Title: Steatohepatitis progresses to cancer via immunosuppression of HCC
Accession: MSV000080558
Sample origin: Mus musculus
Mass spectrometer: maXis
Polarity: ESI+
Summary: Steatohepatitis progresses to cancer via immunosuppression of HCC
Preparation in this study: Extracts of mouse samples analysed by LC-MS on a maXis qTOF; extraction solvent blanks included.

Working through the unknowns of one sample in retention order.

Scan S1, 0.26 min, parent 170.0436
• 128.019,3
• 134.058,4
• 145.988,3
• 151.048,8
• 152.033,34 <C5H7NNaO3+ (H2O lost)>
• 152.072,10
• 153.028,3
• 170.045,100 <precursor>
Interpretation: Likely glutamic acid, NC(CCC(=O)O)C(=O)O (C5H9NO4, [M+Na]+). Class: Carboxylic acids and derivatives. This ion alone may not settle the call.

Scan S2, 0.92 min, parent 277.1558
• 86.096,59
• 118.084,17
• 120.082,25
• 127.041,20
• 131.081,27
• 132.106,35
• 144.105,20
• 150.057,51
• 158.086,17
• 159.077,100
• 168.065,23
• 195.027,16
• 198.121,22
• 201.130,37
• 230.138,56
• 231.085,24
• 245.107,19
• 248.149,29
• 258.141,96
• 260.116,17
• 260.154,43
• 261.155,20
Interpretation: Small ions: 86.096 C5H12N+. Possible markers: 86.096 (leucine or isoleucine immonium).

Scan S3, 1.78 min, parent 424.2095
• 86.095,5 <C5H12N+>
• 90.054,4 <C3H8NO2+>
• 144.080,4
• 146.062,12 <C9H8NO+>
• 147.080,6
• 174.114,4 <C8H16NO3+>
• 184.098,6 <C9H14NO3+>
• 187.112,5
• 188.073,69 <C11H10NO2+>
• 189.077,7
• 202.110,14 <C9H16NO4+>
• 205.100,56
• 206.103,7
• 219.139,6 <C14H19O2+>
• 220.120,100 <C9H18NO5+>
• 221.125,17
• 260.125,4
• 349.165,5 <C17H26NaO6+ (CH5N3O lost)>
• 404.215,6
• 422.170,6
• 422.211,8
• 422.251,5
Interpretation: Best ion formula, uncertain: C18H31N3NaO7+. This ion alone may not settle the call.

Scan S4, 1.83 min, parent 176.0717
• 88.018,7
• 95.063,5
• 100.075,4
• 104.052,4
• 118.067,6 <C8H8N+ (C2H2O2 lost)>
• 119.050,7 <C8H7O+ (C2H3NO lost)>
• 121.077,5
• 130.064,7 <C9H8N+ (CH2O2 lost)>
• 144.100,8
• 145.057,6
• 147.054,5
• 148.101,5
• 150.010,4
• 152.102,6
• 156.084,4
• 157.077,9
• 158.060,65 <C10H8NO+ (H2O lost)>
• 159.067,7
• 161.064,5
• 168.113,4
• 174.061,4
• 176.073,100 <precursor>
Interpretation: Ion C10H10NO2+, likely [M+H]+ of C10H9NO2; structure open.

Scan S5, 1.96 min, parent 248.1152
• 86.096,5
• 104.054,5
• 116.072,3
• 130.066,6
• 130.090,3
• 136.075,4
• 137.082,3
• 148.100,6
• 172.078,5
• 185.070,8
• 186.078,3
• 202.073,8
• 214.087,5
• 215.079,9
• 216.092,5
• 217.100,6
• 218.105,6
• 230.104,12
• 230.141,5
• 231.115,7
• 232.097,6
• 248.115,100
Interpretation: Precursor loses H2O to 230.104, CH2O to 218.105, C2H6O to 202.073, C5H8O4 to 116.072. Small ions: 116.072 C5H10NO2+, 86.096 C5H12N+. Possible markers: 86.096 (leucine or isoleucine immonium).

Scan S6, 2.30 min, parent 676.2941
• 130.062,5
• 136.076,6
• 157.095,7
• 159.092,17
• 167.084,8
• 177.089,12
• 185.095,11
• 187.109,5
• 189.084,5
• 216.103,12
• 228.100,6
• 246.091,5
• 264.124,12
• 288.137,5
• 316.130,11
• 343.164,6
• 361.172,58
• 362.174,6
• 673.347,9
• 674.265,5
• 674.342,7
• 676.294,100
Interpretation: Unknown.

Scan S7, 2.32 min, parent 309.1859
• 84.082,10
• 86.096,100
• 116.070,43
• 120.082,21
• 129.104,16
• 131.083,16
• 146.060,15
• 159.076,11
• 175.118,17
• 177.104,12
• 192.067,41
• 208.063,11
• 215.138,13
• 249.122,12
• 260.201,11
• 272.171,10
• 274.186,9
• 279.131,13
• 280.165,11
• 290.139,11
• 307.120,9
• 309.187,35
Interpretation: Small ions: 116.070 C5H10NO2+, 86.096 C5H12N+, 84.082 C5H10N+. Possible markers: 86.096 (leucine or isoleucine immonium).

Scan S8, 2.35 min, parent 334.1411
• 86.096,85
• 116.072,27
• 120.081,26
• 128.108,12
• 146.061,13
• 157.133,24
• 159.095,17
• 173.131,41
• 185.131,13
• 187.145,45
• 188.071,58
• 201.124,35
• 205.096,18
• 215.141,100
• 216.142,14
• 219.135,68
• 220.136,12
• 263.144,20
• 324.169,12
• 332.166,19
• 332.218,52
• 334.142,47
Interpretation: Precursor loses C5H7NO3 to 205.096. Small ions: 116.072 C5H10NO2+, 86.096 C5H12N+. Possible markers: 86.096 (leucine or isoleucine immonium). Tentative formulas, best first: C13H24N3O5S+ (87% of fragment height).

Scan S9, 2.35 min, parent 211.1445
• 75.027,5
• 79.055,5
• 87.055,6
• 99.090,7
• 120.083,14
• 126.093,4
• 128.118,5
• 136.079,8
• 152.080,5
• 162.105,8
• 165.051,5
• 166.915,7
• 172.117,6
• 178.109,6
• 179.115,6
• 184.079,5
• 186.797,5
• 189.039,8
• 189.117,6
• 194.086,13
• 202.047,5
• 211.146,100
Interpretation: Best ion formula, uncertain: C11H19N2O2+. This ion alone may not settle the call.

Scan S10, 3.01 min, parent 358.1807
• 84.045,8 <C4H6NO+>
• 86.097,31 <C5H12N+>
• 110.072,10 <C5H8N3+>
• 116.070,100 <C5H10NO2+>
• 117.073,7
• 120.083,27 <C8H10N+>
• 130.087,7 <C6H12NO2+>
• 136.078,7 <C8H10NO+>
• 144.085,10 <C7H14NS+>
• 172.081,11 <C8H14NOS+>
• 183.093,8 <C12H11N2+>
• 197.098,6
• 213.132,12 <C12H21OS+>
• 215.123,70 <C10H19N2OS+>
• 229.157,17 <C11H21N2O3+>
• 243.116,20
• 244.127,7
• 255.170,9 <C13H23N2O3+>
• 313.179,8
• 339.144,7
• 344.166,7 <C15H26N3O4S+ (CH2 lost)>
• 358.181,25 <precursor>
Interpretation: Ion C16H28N3O4S+, likely [M+H]+ of C16H27N3O4S; structure open. Class: Carboxylic acids and derivatives. This scan alone may not settle the call.

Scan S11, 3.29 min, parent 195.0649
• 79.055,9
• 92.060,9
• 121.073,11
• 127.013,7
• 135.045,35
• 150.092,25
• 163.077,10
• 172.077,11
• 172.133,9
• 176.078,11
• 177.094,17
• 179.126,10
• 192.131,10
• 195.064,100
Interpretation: Precursor loses C2H4O2 to 135.045. Small ions: 79.055 C6H7+.

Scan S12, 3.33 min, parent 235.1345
• 79.054,4
• 83.059,4
• 86.098,5
• 106.046,4
• 121.066,4
• 133.101,4
• 149.099,3
• 150.060,5
• 152.066,4
• 155.086,5 <C12H11+ (C2H8O3 lost)>
• 159.072,4
• 161.095,9
• 170.041,4
• 189.091,7 <C12H13O2+ (C2H6O lost)>
• 189.129,100 <C13H17O+ (CH2O2 lost)>
• 190.132,15
• 192.103,3
• 193.135,5
• 196.081,4
• 212.058,4
• 217.123,15 <C14H17O2+ (H2O lost)>
• 235.137,19
Interpretation: Ion C14H19O3+, likely [M+H]+ of C14H18O3; structure open.

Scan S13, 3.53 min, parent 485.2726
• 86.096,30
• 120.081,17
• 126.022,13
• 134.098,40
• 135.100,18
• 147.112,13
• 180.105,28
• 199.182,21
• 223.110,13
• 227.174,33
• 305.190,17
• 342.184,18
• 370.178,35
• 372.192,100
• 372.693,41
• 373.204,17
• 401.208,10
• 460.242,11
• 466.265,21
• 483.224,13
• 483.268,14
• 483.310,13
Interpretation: Small ions: 147.112 C6H15N2O2+, 86.096 C5H12N+. Possible markers: 86.096 (leucine or isoleucine immonium).

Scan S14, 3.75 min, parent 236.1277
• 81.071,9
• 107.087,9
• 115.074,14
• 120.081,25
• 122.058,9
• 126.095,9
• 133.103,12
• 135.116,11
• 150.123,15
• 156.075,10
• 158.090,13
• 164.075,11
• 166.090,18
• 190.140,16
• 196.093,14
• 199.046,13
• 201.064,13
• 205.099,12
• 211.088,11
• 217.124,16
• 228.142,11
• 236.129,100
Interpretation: Best ion formula, uncertain: C13H18NO3+. This scan alone may not settle the call.

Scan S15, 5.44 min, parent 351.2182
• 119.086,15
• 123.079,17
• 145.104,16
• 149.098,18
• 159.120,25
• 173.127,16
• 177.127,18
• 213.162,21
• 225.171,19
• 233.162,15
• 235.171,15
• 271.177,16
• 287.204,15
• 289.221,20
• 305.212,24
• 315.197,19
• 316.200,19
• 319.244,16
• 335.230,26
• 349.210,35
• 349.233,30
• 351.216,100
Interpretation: Composition C20H31O5+; not identified further.

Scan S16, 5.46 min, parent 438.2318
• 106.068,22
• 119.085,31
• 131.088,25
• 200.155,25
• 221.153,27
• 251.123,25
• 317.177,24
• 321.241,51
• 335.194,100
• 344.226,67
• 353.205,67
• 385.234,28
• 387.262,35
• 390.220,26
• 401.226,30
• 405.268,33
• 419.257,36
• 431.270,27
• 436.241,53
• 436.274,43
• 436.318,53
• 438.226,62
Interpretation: Tentative formulas, best first: C23H36NO5S+ (60% of fragment height).

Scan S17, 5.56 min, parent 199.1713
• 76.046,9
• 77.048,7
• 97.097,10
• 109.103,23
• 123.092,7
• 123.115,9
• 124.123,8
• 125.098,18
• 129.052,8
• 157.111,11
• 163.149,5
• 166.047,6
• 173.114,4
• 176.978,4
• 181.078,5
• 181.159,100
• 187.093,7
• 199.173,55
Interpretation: Tentative formulas, best first: C12H23O2+ (38% of fragment height). If right, neutral C12H22O2, [M+H]+. Under C12H23O2+: main product ions: 181.159 C12H21O+, 163.149 C12H19+, 125.098 C8H13O+, 109.103 C8H13+.

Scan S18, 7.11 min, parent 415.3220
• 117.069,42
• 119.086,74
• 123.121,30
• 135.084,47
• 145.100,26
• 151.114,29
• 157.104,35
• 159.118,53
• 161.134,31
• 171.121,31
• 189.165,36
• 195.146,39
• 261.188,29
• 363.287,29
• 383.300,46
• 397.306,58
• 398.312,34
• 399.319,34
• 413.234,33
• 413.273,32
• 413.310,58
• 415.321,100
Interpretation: Composition C27H43O3+; not identified further.

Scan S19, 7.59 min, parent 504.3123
• 104.106,15 <C5H14NO+>
• 109.101,10 <C8H13+>
• 119.086,12 <C9H11+>
• 149.038,8
• 173.024,9
• 173.100,8
• 184.075,30
• 191.053,11
• 265.247,8
• 332.297,8 <C22H38NO+>
• 337.276,23 <C21H37O3+>
• 363.287,65
• 364.287,16
• 461.200,8
• 484.304,10
• 486.303,24 <C25H45NO6P+ (H2O lost)>
• 487.303,8
• 496.344,12
• 501.301,20
• 501.354,29
• 502.302,26
• 504.310,100 <precursor>
Interpretation: Best ion formula, uncertain: C25H47NO7P+.

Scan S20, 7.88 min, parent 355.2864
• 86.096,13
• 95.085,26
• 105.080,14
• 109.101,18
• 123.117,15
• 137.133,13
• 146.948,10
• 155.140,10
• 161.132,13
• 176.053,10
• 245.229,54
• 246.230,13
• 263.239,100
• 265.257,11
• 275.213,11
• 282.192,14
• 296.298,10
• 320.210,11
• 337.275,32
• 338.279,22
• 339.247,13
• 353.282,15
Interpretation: Precursor loses H2O to 337.275. Small ions: 86.096 C5H12N+.

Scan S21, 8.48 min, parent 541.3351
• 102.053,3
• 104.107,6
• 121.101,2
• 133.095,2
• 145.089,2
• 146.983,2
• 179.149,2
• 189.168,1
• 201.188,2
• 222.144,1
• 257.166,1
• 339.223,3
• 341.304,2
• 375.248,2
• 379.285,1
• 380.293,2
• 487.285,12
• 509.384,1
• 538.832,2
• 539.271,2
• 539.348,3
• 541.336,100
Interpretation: Precursor loses C6H10O5 to 379.285. Small ions: 104.107 C5H14NO+. Possible markers: 104.107 (choline).

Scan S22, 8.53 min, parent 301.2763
• 85.098,31
• 97.102,24 <C7H13+>
• 109.103,13 <C8H13+>
• 111.111,13
• 123.118,23 <C9H15+>
• 127.148,17 <C9H19+>
• 143.084,17
• 143.110,14
• 149.133,26 <C11H17+>
• 153.129,22 <C10H17O+>
• 173.113,16
• 191.177,18
• 247.240,38
• 253.744,13
• 259.282,21
• 264.246,16
• 265.253,100 <C18H33O+ (2 H2O lost)>
• 282.287,18
• 283.263,74 <C18H35O2+ (H2O lost)>
• 284.269,29
• 290.883,16
• 299.257,17
Interpretation: Best ion formula, uncertain: C18H37O3+.
Ranked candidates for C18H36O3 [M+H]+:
- 0.07 10(S)-Hydroxyoctadecanoic acid, CCCCCCCCC(O)CCCCCCCCC(=O)O
- 0.05 8-hydroxyoctadecanoic acid, CCCCCCCCCCC(O)CCCCCCC(=O)O
- 0.03 11-Hydroxystearic acid, CCCCCCCC(O)CCCCCCCCCC(=O)O
- 0.85 other
